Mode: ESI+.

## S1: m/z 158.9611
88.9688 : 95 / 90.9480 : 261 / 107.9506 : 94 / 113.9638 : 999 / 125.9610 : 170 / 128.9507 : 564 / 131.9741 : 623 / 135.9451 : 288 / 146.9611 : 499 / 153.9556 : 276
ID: Likely inorganic or metal-containing ion. Retention 685 s.

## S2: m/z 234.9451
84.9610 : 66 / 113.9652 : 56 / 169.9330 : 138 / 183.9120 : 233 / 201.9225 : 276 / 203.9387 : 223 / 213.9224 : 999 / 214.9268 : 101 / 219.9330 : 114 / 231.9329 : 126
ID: Likely inorganic or metal-containing ion. Retention 686 s.

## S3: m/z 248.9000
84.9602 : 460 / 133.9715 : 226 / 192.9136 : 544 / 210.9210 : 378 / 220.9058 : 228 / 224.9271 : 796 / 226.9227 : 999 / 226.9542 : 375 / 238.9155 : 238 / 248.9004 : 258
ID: Likely inorganic or metal-containing ion. Retention 690 s.

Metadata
Organism or sample type: Homo sapiens
MS platform: Q Exactive
Preparation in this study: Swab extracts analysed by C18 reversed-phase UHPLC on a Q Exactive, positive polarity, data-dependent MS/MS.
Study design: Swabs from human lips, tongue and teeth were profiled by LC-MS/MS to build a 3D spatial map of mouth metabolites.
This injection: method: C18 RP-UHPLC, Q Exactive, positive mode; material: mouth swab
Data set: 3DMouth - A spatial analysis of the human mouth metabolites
Keywords: Human, Swab, Mouth, Teeth
